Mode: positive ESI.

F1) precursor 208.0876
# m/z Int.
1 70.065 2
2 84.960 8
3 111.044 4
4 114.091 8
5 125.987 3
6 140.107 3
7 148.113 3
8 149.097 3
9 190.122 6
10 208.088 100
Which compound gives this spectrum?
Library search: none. No confident formula. Low-mass fragments fit 148.113 C10H14N+, 70.065 C4H8N+. Retention time: 3.6 min.

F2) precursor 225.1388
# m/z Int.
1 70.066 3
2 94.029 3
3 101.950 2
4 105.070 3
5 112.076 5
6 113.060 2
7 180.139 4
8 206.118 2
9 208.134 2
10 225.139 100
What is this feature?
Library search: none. No confident formula. Low-mass fragments fit 105.070 C8H9+. Retention time: 3.3 min.

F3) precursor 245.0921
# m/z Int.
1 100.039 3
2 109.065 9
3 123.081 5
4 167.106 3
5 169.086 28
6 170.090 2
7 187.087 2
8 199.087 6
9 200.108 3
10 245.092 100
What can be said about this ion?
The ion is C13H13N2O3+. Retention time: 3.4 min.

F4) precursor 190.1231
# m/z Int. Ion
1 72.081 11 C4H10N+
2 94.065 5 C6H8N+
3 98.096 7 C6H12N+
4 105.963 5
5 146.096 6 C10H12N+
6 149.108 5
7 163.123 10
8 164.107 6 C10H14NO+
9 174.092 8 C11H12NO+
10 190.123 100 C12H16NO+ precursor
What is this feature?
Ion formula probably C12H16NO+. Retention time: 3.5 min.

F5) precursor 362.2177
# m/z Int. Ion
1 70.066 18
2 95.086 15 C7H11+
3 97.065 68 C6H9O+
4 99.044 46 C5H7O2+
5 101.060 31 C5H9O2+
6 107.967 35
7 109.065 13 C7H9O+
8 113.060 100 C6H9O2+
9 115.076 18 C6H11O2+
10 123.081 47 C8H11O+
Best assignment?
Likely formula C17H28O7 ([M+NH4]+, ion C17H32NO7+). Retention time: 3.7 min.

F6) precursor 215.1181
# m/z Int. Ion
1 95.086 6 C7H11+
2 97.065 21 C6H9O+
3 99.044 5
4 109.076 7 C6H9N2+
5 116.071 5
6 123.081 6 C8H11O+
7 132.081 3 C9H10N+
8 137.071 47 C7H9N2O+
9 170.096 3 C12H12N+
10 215.118 100 C13H15N2O+ precursor
Which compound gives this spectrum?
Tentatively Butrepyrazinone, Cc1nc(Cc2ccccc2)c(=O)[nH]c1C or a related isomer (C13H14N2O, [M+H]+). Retention time: 3.3 min.
Structure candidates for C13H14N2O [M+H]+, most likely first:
Butrepyrazinone, Cc1nc(Cc2ccccc2)c(=O)[nH]c1C, p=0.39
5-benzyl-4,6-dimethyl-1H-pyrimidin-2-one, Cc1nc(=O)[nH]c(C)c1Cc1ccccc1, p=0.04
something else, p=0.57

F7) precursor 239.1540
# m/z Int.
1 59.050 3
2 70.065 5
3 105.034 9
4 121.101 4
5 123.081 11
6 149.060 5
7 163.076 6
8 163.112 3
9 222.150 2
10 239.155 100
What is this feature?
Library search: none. No confident formula. Low-mass fragments fit 121.101 C9H13+, 70.065 C4H8N+, 59.050 C3H7O+. Retention time: 3.5 min.

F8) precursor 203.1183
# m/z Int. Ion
1 108.081 20 C7H10N+
2 109.065 100 C7H9O+
3 123.081 20 C8H11O+
4 133.102 25 C10H13+
5 138.092 33 C8H12NO+
6 169.086 55
7 174.092 20 C11H12NO+
8 177.139 33
9 178.123 21
10 188.107 47
Identity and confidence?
Ion formula probably C12H15N2O+. A better scan would help confirm this. Retention time: 3.6 min.

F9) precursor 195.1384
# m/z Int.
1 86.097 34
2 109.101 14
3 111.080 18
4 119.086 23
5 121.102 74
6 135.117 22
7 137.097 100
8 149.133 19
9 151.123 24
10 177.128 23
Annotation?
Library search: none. No confident formula. Mass differences fit H2O to 177.128, CH2O2 to 149.133, C2H4O2 to 135.117. Low-mass fragments fit 151.123 C9H15N2+, 149.133 C11H17+, 137.097 C9H13O+, 135.117 C10H15+, 121.102 C9H13+, 119.086 C9H11+, 111.080 C7H11O+, 109.101 C8H13+, 86.097 C5H12N+. Retention time: 3.6 min.

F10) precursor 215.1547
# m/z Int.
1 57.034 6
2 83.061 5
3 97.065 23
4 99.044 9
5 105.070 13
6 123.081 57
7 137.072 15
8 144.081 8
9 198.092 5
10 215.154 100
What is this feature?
Ion formula probably C14H19N2+. The call may need more than this one scan. Retention time: 3.4 min.

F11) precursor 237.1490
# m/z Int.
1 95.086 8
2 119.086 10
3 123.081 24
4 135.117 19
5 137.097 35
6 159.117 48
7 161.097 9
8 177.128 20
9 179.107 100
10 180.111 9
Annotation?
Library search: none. Candidate ion formulas, none certain: C14H21O3+ (score 0.68, explains 76%). Under C14H21O3+: fragments: 179.107 C11H15O2+, 177.128 C12H17O+, 161.097 C11H13O+, 159.117 C12H15+, 137.097 C9H13O+, 135.117 C10H15+, 123.081 C8H11O+, 119.086 C9H11+, 95.086 C7H11+. Mass differences fit C2H4O2 to 177.128. Retention time: 3.7 min.

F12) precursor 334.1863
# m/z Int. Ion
1 69.070 26 C5H9+
2 95.086 23 C7H11+
3 97.065 100 C6H9O+
4 99.044 17 C5H7O2+
5 101.060 40 C5H9O2+
6 109.065 20 C7H9O+
7 113.060 42 C6H9O2+
8 115.076 18 C6H11O2+
9 123.081 22 C8H11O+
10 131.071 26 C6H11O3+
Which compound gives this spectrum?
Likely formula C15H24O7 ([M+NH4]+, ion C15H28NO7+). Retention time: 3.8 min.
Structure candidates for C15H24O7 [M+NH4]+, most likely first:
CC1(C)OCC(C2OC(C)(C)OC2C2OC(C)(C)OC2=O)O1, p=0.11
something else, p=0.89

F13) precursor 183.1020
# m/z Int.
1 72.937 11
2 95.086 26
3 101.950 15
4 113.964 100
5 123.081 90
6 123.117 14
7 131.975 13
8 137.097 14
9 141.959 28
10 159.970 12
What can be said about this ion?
Likely formula C10H14O3 ([M+H]+, ion C10H15O3+). Some main peaks are unassigned, so the spectrum may be mixed. Retention time: 3.7 min.

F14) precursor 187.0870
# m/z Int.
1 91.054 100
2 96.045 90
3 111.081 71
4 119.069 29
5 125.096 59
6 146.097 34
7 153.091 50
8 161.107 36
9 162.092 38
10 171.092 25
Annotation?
Ion formula probably C11H11N2O+. A better scan would help confirm this. Retention time: 3.3 min.

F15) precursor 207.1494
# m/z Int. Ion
1 97.065 38 C6H9O+
2 121.101 59 C9H13+
3 123.081 28 C8H11O+
4 136.112 39 C9H14N+
5 139.123 28 C8H15N2+
6 149.096 100 C10H13O+
7 153.103 36 C8H13N2O+
8 153.139 32 C9H17N2+
9 164.107 38 C10H14NO+
10 191.106 28
What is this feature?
Ion formula probably C12H19N2O+. A better scan would help confirm this. Retention time: 3.6 min.

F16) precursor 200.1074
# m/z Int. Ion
1 81.070 9 C6H9+
2 91.054 10 C7H7+
3 95.085 13 C7H11+
4 123.080 14 C8H11O+
5 128.143 12
6 158.096 7 C11H12N+
7 159.091 7
8 173.107 7
9 186.080 9
10 200.106 100 C13H14NO+ precursor
Which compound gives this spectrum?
Ion formula probably C13H14NO+. Retention time: 3.6 min.
Structure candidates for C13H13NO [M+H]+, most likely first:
2-isocyano-6-[(E)-prop-1-enyl]-3,4-dihydro-2H-chromene, [C-]#[N+]C1CCc2cc(C=CC)ccc2O1, p=0.05
O=C(C1=CC=CC=CC1)C1=NC=CCC1, p=0.04
1-oxa-6-azacyclopentadeca-2,4,6,8,10,12,14-heptaene, C1=CC=CC=NC=CC=COC=CC=C1, p=0.04
something else, p=0.87

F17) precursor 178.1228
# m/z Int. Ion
1 81.070 5 C6H9+
2 110.060 5 C6H8NO+
3 111.968 6
4 120.081 5 C8H10N+
5 121.101 12 C9H13+
6 123.081 100 C8H11O+
7 124.076 15 C7H10NO+
8 136.113 7 C9H14N+
9 137.096 4
10 138.092 8 C8H12NO+
Annotation?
Likely formula C11H15NO ([M+H]+, ion C11H16NO+). Retention time: 3.7 min.

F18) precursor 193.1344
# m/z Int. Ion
1 70.065 9 C4H8N+
2 96.081 7 C6H10N+
3 109.076 5 C6H9N2+
4 134.097 9 C9H12N+
5 135.045 4
6 137.071 7 C7H9N2O+
7 148.112 13 C10H14N+
8 150.128 6 C10H16N+
9 176.107 10 C11H14NO+
10 193.134 100 C11H17N2O+ precursor
Identity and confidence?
Ion formula probably C11H17N2O+. Retention time: 3.4 min.

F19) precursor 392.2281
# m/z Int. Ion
1 69.070 21 C5H9+
2 97.065 100 C6H9O+
3 99.044 49 C5H7O2+
4 101.060 45 C5H9O2+
5 109.065 40 C7H9O+
6 113.060 66 C6H9O2+
7 115.076 33 C6H11O2+
8 123.081 38 C8H11O+
9 131.071 22 C6H11O3+
10 149.024 63 C8H5O3+
What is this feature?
Ion formula probably C18H34NO8+. Retention time: 3.7 min.

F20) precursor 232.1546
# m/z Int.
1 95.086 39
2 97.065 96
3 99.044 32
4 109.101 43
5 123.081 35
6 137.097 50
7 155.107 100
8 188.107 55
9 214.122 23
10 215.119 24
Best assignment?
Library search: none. No confident formula. Low-mass fragments fit 155.107 C9H15O2+, 109.101 C8H13+, 99.044 C5H7O2+, 97.065 C6H9O+, 95.086 C7H11+. Retention time: 3.6 min.

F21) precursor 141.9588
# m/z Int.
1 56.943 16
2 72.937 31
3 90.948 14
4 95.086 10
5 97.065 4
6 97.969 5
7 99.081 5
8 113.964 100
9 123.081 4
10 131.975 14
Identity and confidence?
Reads as iron adduct ion (FeC3H4NO2+). Retention time: 3.8 min.

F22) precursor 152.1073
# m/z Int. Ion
1 58.066 5 C3H8N+
2 59.073 7
3 81.034 6 C5H5O+
4 96.044 8 C5H6NO+
5 110.009 4
6 110.061 6 C6H8NO+
7 124.076 8 C7H10NO+
8 128.019 9
9 129.021 6
10 152.107 100 C9H14NO+ precursor
Annotation?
The ion is C9H14NO+. Retention time: 3.5 min.

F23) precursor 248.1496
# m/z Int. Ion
1 57.034 60 C3H5O+
2 59.050 48 C3H7O+
3 97.065 59 C6H9O+
4 99.044 59 C5H7O2+
5 101.060 50 C5H9O2+
6 111.081 43 C7H11O+
7 113.060 100 C6H9O2+
8 120.081 43
9 203.107 48
10 230.118 44
Which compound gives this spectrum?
Ion formula probably C11H22NO5+. Retention time: 3.4 min.

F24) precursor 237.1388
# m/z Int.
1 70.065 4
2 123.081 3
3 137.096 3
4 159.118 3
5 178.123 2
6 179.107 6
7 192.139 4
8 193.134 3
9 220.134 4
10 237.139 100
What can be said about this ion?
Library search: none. No confident formula. Low-mass fragments fit 159.118 C12H15+, 70.065 C4H8N+. Retention time: 3.3 min.

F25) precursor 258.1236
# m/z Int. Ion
1 70.066 6 C4H8N+
2 94.065 3
3 97.065 3
4 111.081 4
5 113.060 6 C6H9O2+
6 123.081 8 C8H11O+
7 187.087 100 C11H11N2O+
8 188.091 6
9 213.102 18 C13H13N2O+
10 258.125 68 C14H16N3O2+ precursor
Identity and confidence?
Likely formula C14H15N3O2 ([M+H]+, ion C14H16N3O2+). A better scan would help confirm this. Retention time: 3.4 min.

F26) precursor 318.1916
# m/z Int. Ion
1 95.086 15 C7H11+
2 97.065 97 C6H9O+
3 99.044 100 C5H7O2+
4 99.081 21 C6H11O+
5 101.060 53 C5H9O2+
6 115.076 57 C6H11O2+
7 123.081 23 C8H11O+
8 125.060 13 C7H9O2+
9 137.097 15 C9H13O+
10 157.086 13 C8H13O3+
Best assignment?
Likely formula C15H24O6 ([M+NH4]+, ion C15H28NO6+). Retention time: 3.4 min.
Structure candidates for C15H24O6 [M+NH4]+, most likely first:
CC=COC1C(C2COC(C)(C)O2)OC2OC(C)(C)OC21, p=0.11
something else, p=0.89

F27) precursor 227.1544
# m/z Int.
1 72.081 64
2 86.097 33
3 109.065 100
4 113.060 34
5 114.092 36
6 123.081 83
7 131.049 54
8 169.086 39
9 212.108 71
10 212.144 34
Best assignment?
Ion formula probably C15H19N2+. A better scan would help confirm this. Some main peaks are unassigned, so the spectrum may be mixed. Retention time: 3.4 min.

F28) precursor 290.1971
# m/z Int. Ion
1 97.065 40 C6H9O+
2 101.060 35 C5H9O2+
3 111.044 24 C6H7O2+
4 111.081 21 C7H11O+
5 123.081 23 C8H11O+
6 123.117 22 C9H15+
7 127.076 36 C7H11O2+
8 137.097 21 C9H13O+
9 139.112 24 C9H15O+
10 169.086 100
Identity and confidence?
Likely formula C14H24O5 ([M+NH4]+, ion C14H28NO5+). Retention time: 3.8 min.

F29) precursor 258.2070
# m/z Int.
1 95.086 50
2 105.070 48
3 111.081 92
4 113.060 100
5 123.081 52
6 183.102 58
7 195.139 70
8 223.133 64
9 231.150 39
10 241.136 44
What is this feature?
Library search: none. Candidate ion formulas, none certain: C14H28NO3+ (score 0.30, explains 53%). Low-mass fragments fit 113.060 C6H9O2+, 111.081 C7H11O+, 95.086 C7H11+. Retention time: 3.7 min.

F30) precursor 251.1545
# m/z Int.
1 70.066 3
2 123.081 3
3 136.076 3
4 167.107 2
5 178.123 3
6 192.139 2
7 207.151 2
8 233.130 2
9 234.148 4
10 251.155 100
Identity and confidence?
Ion formula probably C17H19N2+. A better scan would help confirm this. Retention time: 3.5 min.

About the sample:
Organism: Homo sapiens
Mass spectrometer: Q Exactive
Sample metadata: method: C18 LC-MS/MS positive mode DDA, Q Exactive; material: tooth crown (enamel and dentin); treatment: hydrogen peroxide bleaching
Project: phase 3 300 human teeth samples
